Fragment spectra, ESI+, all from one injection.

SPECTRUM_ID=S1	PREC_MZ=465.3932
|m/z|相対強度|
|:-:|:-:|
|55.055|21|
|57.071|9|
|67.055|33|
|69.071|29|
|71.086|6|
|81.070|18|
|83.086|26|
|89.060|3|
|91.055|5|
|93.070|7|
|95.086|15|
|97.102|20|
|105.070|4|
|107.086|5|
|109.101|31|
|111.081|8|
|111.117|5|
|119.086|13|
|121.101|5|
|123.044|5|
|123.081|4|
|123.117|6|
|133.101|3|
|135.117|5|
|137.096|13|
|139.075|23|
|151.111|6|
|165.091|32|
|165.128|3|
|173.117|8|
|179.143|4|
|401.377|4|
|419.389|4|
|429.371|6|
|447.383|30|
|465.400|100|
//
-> Mass differences fit H2O to 447.383, CH2O2 to 419.389, CH2O2 + H2O to 401.377. Low-mass fragments fit 173.117 C9H17O3+, 165.128 C11H17O+, 137.096 C9H13O+, 135.117 C10H15+, 133.101 C10H13+, 123.117 C9H15+, 123.081 C8H11O+, 123.044 C7H7O2+, 121.101 C9H13+, 119.086 C9H11+, 111.117 C8H15+, 111.081 C7H11O+, 109.101 C8H13+, 107.086 C8H11+, 105.070 C8H9+, 97.102 C7H13+, 95.086 C7H11+, 93.070 C7H9+, 91.055 C7H7+, 89.060 C4H9O2+, 83.086 C6H11+, 81.070 C6H9+, 71.086 C5H11+, 69.071 C5H9+, 67.055 C5H7+. Formula: undetermined. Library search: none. Collision energy 27.5.

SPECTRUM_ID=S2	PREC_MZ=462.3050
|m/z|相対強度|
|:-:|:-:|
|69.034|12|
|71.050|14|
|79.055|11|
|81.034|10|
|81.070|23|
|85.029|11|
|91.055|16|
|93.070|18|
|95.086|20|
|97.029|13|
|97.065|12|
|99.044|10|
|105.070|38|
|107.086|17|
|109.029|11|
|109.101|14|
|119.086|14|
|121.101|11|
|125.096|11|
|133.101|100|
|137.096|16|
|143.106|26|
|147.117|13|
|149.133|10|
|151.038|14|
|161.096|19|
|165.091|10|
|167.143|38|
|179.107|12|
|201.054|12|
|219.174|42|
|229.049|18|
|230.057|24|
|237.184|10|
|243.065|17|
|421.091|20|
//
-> Best ion formula, uncertain: C23H44NO8+. This spectrum alone may not be enough to confirm it. (p = 0.54). Collision energy 27.5.
Fragment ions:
  69.034 = C4H5O+
  71.050 = C4H7O+
  79.055 = C6H7+
  81.034 = C5H5O+
  81.070 = C6H9+
  85.029 = C4H5O2+
  91.055 = C7H7+
  93.070 = C7H9+
  95.086 = C7H11+
  97.029 = C5H5O2+
  97.065 = C6H9O+
  99.044 = C5H7O2+
  105.070 = C8H9+
  107.086 = C8H11+
  109.029 = C6H5O2+
  109.101 = C8H13+
  119.086 = C9H11+
  121.101 = C9H13+
  125.096 = C8H13O+
  133.101 = C10H13+
  137.096 = C9H13O+
  143.106 = C8H15O2+
  147.117 = C11H15+
  149.133 = C11H17+
  151.038 = C8H7O3+
  161.096 = C11H13O+
  165.091 = C10H13O2+
  167.143 = C11H19O+
  179.107 = C11H15O2+
  201.054 = C12H9O3+
  219.174 = C15H23O+

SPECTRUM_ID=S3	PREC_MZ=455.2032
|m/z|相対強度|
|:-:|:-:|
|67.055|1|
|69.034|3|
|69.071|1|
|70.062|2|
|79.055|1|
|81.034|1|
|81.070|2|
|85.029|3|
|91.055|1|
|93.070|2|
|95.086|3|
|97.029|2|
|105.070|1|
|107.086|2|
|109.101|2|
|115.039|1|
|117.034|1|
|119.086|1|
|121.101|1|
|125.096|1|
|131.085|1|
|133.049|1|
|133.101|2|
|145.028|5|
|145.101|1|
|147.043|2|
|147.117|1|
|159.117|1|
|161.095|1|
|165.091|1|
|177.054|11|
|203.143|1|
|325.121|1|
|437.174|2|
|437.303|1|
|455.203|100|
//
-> Best ion formula, uncertain: C24H32NaO7+. (p = 0.61). Collision energy 27.5.
Fragment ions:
  67.055 = C5H7+
  69.034 = C4H5O+
  69.071 = C5H9+
  79.055 = C6H7+
  81.034 = C5H5O+
  81.070 = C6H9+
  85.029 = C4H5O2+
  91.055 = C7H7+
  93.070 = C7H9+
  95.086 = C7H11+
  97.029 = C5H5O2+
  105.070 = C8H9+
  107.086 = C8H11+
  109.101 = C8H13+
  115.039 = C5H7O3+
  117.034 = C8H5O+
  119.086 = C9H11+
  121.101 = C9H13+
  125.096 = C8H13O+
  131.085 = C10H11+
  133.049 = C5H9O4+
  133.101 = C10H13+
  145.028 = C9H5O2+
  145.101 = C11H13+
  147.043 = C9H7O2+
  147.117 = C11H15+
  159.117 = C12H15+
  161.095 = C11H13O+
  165.091 = C10H13O2+
  177.054 = C10H9O3+
  203.143 = C14H19O+
  455.203 = C24H32NaO7+ (precursor)

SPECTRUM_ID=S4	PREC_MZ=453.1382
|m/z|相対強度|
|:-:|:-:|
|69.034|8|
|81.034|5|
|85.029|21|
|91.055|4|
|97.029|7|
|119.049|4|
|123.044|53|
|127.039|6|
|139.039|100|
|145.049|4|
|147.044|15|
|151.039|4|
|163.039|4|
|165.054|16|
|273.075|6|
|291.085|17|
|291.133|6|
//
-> Tentatively Catechin 7-O-glucopyranoside, OCC1OC(Oc2cc(O)c3c(c2)OC(c2ccc(O)c(O)c2)C(O)C3)C(O)C(O)C1O or a related isomer (C21H24O11, [M+H]+). Likely class: Flavonoids. (p = 0.52). Collision energy 27.5.
Fragment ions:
  69.034 = C4H5O+
  81.034 = C5H5O+
  85.029 = C4H5O2+
  97.029 = C5H5O2+
  123.044 = C7H7O2+
  127.039 = C6H7O3+
  139.039 = C7H7O3+
  147.044 = C9H7O2+
  151.039 = C8H7O3+
  165.054 = C9H9O3+
  291.085 = C15H15O6+ (C6H10O5 lost)
Structure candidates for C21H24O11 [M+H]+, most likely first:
  0.09 Catechin 7-O-glucopyranoside, OCC1OC(Oc2cc(O)c3c(c2)OC(c2ccc(O)c(O)c2)C(O)C3)C(O)C(O)C1O
  0.05 Catechin-5-O-glucoside, OCC1OC(Oc2cc(O)cc3c2CC(O)C(c2ccc(O)c(O)c2)O3)C(O)C(O)C1O
  0.86 other

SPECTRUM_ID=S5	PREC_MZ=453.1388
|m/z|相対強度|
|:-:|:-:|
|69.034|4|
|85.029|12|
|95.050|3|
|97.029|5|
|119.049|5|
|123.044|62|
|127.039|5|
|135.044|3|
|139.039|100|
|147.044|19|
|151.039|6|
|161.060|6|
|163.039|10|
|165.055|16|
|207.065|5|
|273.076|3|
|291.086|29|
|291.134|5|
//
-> Tentatively Catechin 7-O-glucopyranoside, OCC1OC(Oc2cc(O)c3c(c2)OC(c2ccc(O)c(O)c2)C(O)C3)C(O)C(O)C1O or a related isomer (C21H24O11, [M+H]+). Likely class: Flavonoids. (p = 0.52). Collision energy 27.5.
Fragment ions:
  69.034 = C4H5O+
  85.029 = C4H5O2+
  97.029 = C5H5O2+
  119.049 = C8H7O+
  123.044 = C7H7O2+
  127.039 = C6H7O3+
  139.039 = C7H7O3+
  147.044 = C9H7O2+
  151.039 = C8H7O3+
  161.060 = C10H9O2+
  163.039 = C9H7O3+
  165.055 = C9H9O3+
  207.065 = C11H11O4+
  291.086 = C15H15O6+ (C6H10O5 lost)
Structure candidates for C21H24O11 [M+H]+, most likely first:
  0.09 Catechin 7-O-glucopyranoside, OCC1OC(Oc2cc(O)c3c(c2)OC(c2ccc(O)c(O)c2)C(O)C3)C(O)C(O)C1O
  0.05 Catechin-5-O-glucoside, OCC1OC(Oc2cc(O)cc3c2CC(O)C(c2ccc(O)c(O)c2)O3)C(O)C(O)C1O
  0.86 other

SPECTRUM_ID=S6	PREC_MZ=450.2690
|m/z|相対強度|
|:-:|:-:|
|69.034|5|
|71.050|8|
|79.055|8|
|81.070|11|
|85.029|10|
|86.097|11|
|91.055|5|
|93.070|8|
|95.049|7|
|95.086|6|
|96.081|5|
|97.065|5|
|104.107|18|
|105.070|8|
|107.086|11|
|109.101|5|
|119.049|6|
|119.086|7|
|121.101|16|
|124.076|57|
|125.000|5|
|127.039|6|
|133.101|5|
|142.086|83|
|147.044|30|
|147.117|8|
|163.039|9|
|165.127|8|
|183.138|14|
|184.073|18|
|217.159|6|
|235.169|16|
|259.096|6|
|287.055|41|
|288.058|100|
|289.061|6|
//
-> Low-mass fragments fit 165.127 C11H17O+, 147.117 C11H15+, 142.086 C7H12NO2+, 133.101 C10H13+, 127.039 C6H7O3+, 124.076 C7H10NO+, 121.101 C9H13+, 119.086 C9H11+, 107.086 C8H11+, 105.070 C8H9+, 104.107 C5H14NO+, 95.086 C7H11+, 95.049 C6H7O+, 93.070 C7H9+, 86.097 C5H12N+, 85.029 C4H5O2+, 81.070 C6H9+, 79.055 C6H7+, 71.050 C4H7O+, 69.034 C4H5O+. Formula: undetermined. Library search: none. Collision energy 27.5.

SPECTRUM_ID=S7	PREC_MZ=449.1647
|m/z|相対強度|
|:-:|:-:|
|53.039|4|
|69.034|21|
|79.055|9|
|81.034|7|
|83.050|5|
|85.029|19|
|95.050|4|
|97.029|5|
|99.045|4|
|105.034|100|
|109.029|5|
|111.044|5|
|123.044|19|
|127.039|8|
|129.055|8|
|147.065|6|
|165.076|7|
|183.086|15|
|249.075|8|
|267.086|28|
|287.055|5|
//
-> Tentatively O=C(OCC1OC(OCC(O)C(O)C(O)C(O)CO)C(O)C(O)C1O)c1ccccc1 or a related isomer (C19H28O12, [M+H]+). Likely class: Fatty Acyls. (p = 0.52). Collision energy 27.5.
Fragment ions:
  69.034 = C4H5O+
  79.055 = C6H7+
  81.034 = C5H5O+
  83.050 = C5H7O+
  85.029 = C4H5O2+
  95.050 = C6H7O+
  97.029 = C5H5O2+
  105.034 = C7H5O+
  109.029 = C6H5O2+
  111.044 = C6H7O2+
  123.044 = C7H7O2+
  127.039 = C6H7O3+
  129.055 = C6H9O3+
  147.065 = C6H11O4+
  165.076 = C6H13O5+
  183.086 = C6H15O6+
  267.086 = C13H15O6+ (C6H14O6 lost)
Structure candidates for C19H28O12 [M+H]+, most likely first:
  0.38 O=C(OCC1OC(OCC(O)C(O)C(O)C(O)CO)C(O)C(O)C1O)c1ccccc1
  0.03 O=C(OCC1OC(OC(C(O)CO)C(O)C(O)CO)C(O)C(O)C1O)c1ccccc1 (in silico)
  0.59 other

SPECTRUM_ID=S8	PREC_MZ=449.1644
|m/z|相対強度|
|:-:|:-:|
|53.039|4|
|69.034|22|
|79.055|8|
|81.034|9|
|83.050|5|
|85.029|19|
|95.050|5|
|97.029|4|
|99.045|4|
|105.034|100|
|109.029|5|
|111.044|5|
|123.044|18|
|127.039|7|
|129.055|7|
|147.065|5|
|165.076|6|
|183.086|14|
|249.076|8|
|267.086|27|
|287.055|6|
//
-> Tentatively O=C(OCC1OC(OCC(O)C(O)C(O)C(O)CO)C(O)C(O)C1O)c1ccccc1 or a related isomer (C19H28O12, [M+H]+). Likely class: Fatty Acyls. (p = 0.52). Collision energy 27.5.
Fragment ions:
  69.034 = C4H5O+
  79.055 = C6H7+
  81.034 = C5H5O+
  83.050 = C5H7O+
  85.029 = C4H5O2+
  95.050 = C6H7O+
  97.029 = C5H5O2+
  105.034 = C7H5O+
  109.029 = C6H5O2+
  111.044 = C6H7O2+
  123.044 = C7H7O2+
  127.039 = C6H7O3+
  129.055 = C6H9O3+
  147.065 = C6H11O4+
  165.076 = C6H13O5+
  183.086 = C6H15O6+
  267.086 = C13H15O6+ (C6H14O6 lost)
Structure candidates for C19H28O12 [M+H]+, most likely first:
  0.38 O=C(OCC1OC(OCC(O)C(O)C(O)C(O)CO)C(O)C(O)C1O)c1ccccc1
  0.03 O=C(OCC1OC(OC(C(O)CO)C(O)C(O)CO)C(O)C(O)C1O)c1ccccc1 (in silico)
  0.59 other
